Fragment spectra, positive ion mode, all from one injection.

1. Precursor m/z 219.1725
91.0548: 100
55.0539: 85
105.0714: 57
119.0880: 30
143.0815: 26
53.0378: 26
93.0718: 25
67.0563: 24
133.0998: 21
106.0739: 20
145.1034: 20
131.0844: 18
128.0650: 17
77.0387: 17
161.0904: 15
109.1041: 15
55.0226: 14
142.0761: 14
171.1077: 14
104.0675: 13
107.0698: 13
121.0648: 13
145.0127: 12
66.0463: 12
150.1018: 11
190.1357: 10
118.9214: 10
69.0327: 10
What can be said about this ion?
Composition C15H23O+; not identified further. Much of the strong signal is not assigned to this ion. Observed at 131 s.

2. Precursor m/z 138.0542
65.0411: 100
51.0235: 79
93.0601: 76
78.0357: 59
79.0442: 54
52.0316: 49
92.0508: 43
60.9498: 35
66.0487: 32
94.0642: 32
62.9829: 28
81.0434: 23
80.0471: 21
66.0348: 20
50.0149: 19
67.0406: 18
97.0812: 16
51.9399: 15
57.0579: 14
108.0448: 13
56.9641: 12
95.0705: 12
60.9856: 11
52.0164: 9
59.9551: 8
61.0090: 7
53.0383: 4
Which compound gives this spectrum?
Composition C7H8NO2+; not identified further. This scan alone may not settle the call. Much of the strong signal is not assigned to this ion. Observed at 131 s.

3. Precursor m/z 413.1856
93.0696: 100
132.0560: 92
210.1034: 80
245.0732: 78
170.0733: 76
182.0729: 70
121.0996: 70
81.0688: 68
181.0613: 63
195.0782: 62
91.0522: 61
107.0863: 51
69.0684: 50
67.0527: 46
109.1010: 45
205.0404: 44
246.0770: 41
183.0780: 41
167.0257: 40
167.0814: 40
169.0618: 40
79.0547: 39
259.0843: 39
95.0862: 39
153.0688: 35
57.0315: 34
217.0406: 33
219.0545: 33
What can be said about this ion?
Small ions: 109.1010 C8H13+, 107.0863 C8H11+, 95.0862 C7H11+, 79.0547 C6H7+, 69.0684 C5H9+. Observed at 135 s.

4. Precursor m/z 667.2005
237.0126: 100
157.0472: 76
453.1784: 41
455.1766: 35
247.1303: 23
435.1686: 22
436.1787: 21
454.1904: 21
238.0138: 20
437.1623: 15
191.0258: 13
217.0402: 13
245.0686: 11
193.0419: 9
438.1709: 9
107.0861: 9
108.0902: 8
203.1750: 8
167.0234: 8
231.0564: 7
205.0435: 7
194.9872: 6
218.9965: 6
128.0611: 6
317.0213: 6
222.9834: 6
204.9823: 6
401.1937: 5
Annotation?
Small ions: 107.0861 C8H11+. Observed at 137 s.

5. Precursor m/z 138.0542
52.0297: 100
53.0378: 77 C4H5+ (C3H3NO2 lost)
65.0370: 77 C5H5+ (C2H3NO2 lost)
78.0321: 77
79.0405: 55
51.0209: 52
66.0432: 44
78.0433: 37
92.0483: 31 C6H6N+ (CH2O2 lost)
60.9870: 30
115.0484: 23
77.0239: 21
93.0559: 19
76.0172: 14
55.9304: 10
94.0609: 9
95.0662: 6
89.0357: 6
136.0372: 5
60.9482: 4
What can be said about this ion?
Composition C7H8NO2+; not identified further. Likely class: Pyridines and derivatives. This scan alone may not settle the call. Confidence 0.98. Observed at 139 s.

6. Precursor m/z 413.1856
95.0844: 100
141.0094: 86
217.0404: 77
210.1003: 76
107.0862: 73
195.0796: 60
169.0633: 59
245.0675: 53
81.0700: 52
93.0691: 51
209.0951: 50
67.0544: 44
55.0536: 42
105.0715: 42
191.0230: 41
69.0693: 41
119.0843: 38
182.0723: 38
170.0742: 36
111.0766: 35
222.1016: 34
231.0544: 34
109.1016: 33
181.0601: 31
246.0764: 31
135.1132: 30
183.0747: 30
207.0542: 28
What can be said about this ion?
Small ions: 109.1016 C8H13+, 107.0862 C8H11+, 81.0700 C6H9+, 69.0693 C5H9+, 67.0544 C5H7+, 55.0536 C4H7+. Observed at 140 s.

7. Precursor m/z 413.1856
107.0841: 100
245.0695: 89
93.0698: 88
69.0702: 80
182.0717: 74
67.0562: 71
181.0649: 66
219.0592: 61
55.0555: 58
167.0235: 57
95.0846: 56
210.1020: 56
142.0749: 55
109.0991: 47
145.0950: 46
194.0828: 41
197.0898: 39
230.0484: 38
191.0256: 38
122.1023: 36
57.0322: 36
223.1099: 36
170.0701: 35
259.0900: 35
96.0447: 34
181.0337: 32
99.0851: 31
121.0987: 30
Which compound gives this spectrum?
Small ions: 93.0698 C7H9+, 69.0702 C5H9+, 57.0322 C3H5O+, 55.0555 C4H7+. Observed at 143 s.

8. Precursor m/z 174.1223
58.0661: 100 C3H8N+
71.0596: 48 C3H7N2+
59.0727: 23
129.8908: 18
102.9445: 14
117.0564: 10
60.0800: 10 C3H10N+
56.0487: 10 C3H6N+
82.0627: 9
69.0370: 9
145.0711: 9
118.0714: 6
98.0572: 5
88.0645: 4
71.0102: 3
Identity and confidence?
Best ion formula, uncertain: C7H16N3O2+. Confidence 0.83. Observed at 144 s.

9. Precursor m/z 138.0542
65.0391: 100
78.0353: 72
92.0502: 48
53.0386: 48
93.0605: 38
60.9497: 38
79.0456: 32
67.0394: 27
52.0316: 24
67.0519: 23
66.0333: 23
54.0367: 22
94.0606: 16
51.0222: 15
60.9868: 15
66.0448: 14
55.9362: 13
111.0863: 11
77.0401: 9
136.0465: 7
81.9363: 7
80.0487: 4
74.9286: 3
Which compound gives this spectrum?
Composition C7H8NO2+; not identified further. This scan alone may not settle the call. Observed at 145 s.

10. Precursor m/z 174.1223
58.0647: 100 C3H8N+
60.0797: 37 C3H10N+
59.0711: 30
71.0609: 28 C3H7N2+
86.0569: 20
56.0470: 18
87.0437: 15 C4H7O2+ (C3H9N3 lost)
69.0332: 13 C4H5O+
66.9591: 11
95.9306: 7
61.0267: 6
55.9301: 6
70.0658: 5 C4H8N+
146.0690: 5
91.0505: 5 C2H7N2O2+ (C5H9N lost)
102.0234: 4
75.0460: 4
Annotation?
Best ion formula, uncertain: C7H16N3O2+. Confidence 0.83. Observed at 147 s.

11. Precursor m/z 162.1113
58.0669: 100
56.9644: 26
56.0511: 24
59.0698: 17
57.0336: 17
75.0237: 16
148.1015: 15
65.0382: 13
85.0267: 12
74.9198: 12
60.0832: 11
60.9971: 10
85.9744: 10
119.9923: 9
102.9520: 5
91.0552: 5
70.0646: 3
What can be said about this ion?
Best ion formula, uncertain: C7H16NO3+. Much of the strong signal is not assigned to this ion. Observed at 149 s.

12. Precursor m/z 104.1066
58.0646: 100 C3H8N+ (C2H6O lost)
74.9186: 48
91.9242: 12
51.0223: 10
65.0367: 7
Which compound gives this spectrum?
Best ion formula, uncertain: C5H14NO+. Confidence 0.90. Observed at 151 s.

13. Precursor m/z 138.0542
51.0227: 100 C4H3+ (C3H5NO2 lost)
53.0367: 76
65.0385: 73 C5H5+ (C2H3NO2 lost)
93.0584: 33
52.0300: 26
54.0332: 23 C3H4N+ (C4H4O2 lost)
67.0521: 22
67.0432: 21
94.0657: 20 C6H8N+ (CO2 lost)
66.0308: 18
79.0398: 18
92.0484: 17 C6H6N+ (CH2O2 lost)
60.9858: 16
78.0316: 14
54.0422: 14
108.0463: 14
58.0632: 13
80.0455: 11
122.9401: 11
58.9566: 10
61.9484: 7
77.0356: 6
50.0154: 4
60.9479: 4
Best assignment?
Composition C7H8NO2+; not identified further. Likely class: Pyridines and derivatives. This scan alone may not settle the call. Confidence 0.98. Observed at 151 s.

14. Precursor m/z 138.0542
92.0487: 100 C6H6N+ (CH2O2 lost)
79.0405: 90
78.0337: 90 C5H4N+ (C2H4O2 lost)
93.0558: 88
66.0372: 86
65.0369: 61
60.9485: 50
94.0617: 40
52.0309: 39
60.9839: 37
80.0475: 35
61.0083: 35
53.0370: 33
51.0213: 30
55.9305: 29
67.0387: 21
108.0456: 20 C6H6NO+ (CH2O lost)
126.0949: 20
55.0163: 15 C3H3O+ (C4H5NO lost)
77.0357: 15
56.9327: 11
73.0929: 5
What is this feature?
[M]+ of C7H8NO2; best candidate, uncertain: Trigonelline, C[n+]1cccc(C(=O)[O-])c1. Likely class: Pyridines and derivatives. This scan alone may not settle the call. Confidence 0.54. Observed at 151 s.
Candidates, with the chance of each: Trigonelline, C[n+]1cccc(C(=O)[O-])c1 as [M]+: 0.54 | Homarine, C[n+]1ccccc1C(=O)[O-] as [M+H]+: 0.10 | none of these: 0.36

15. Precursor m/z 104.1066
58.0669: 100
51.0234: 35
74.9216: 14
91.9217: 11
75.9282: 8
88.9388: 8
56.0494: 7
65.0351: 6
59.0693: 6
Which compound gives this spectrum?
Composition C5H14NO+; not identified further. This scan alone may not settle the call. Much of the strong signal is not assigned to this ion. Observed at 153 s.

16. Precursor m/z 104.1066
58.0650: 100 C3H8N+ (C2H6O lost)
74.9185: 29
51.0225: 14
91.0535: 6
59.0653: 6
65.0406: 6
60.0778: 5
75.9298: 3
Which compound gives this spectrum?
Composition C5H14NO+; not identified further. Likely class: Organonitrogen compounds. This scan alone may not settle the call. Confidence 0.98. Observed at 156 s.

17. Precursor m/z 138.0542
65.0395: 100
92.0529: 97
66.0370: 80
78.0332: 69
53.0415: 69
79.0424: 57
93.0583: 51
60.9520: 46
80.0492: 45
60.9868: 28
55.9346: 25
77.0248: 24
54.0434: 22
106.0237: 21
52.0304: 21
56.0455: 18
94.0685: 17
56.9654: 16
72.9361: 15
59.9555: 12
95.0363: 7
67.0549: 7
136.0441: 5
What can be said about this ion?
Composition C7H8NO2+; not identified further. This scan alone may not settle the call. Much of the strong signal is not assigned to this ion. Observed at 157 s.

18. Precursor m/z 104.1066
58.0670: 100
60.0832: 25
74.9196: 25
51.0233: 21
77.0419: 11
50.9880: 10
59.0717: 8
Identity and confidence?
Composition C5H14NO+; not identified further. This scan alone may not settle the call. Much of the strong signal is not assigned to this ion. Observed at 157 s.

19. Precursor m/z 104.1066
58.0661: 100 C3H8N+ (C2H6O lost)
74.9208: 44
51.0222: 28
88.9259: 13
66.0447: 12
91.0516: 8
59.0693: 7
99.9257: 6
Identity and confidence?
Composition C5H14NO+; not identified further. Likely class: Organonitrogen compounds. This scan alone may not settle the call. Confidence 0.98. Observed at 157 s.

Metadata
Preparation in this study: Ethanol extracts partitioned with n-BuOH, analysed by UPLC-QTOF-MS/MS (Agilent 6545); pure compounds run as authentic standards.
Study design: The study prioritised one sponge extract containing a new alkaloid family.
Method: UPLC-QTOF MS/MS, Agilent 6545
Run type: standard
Study: Marine Specimens Lab
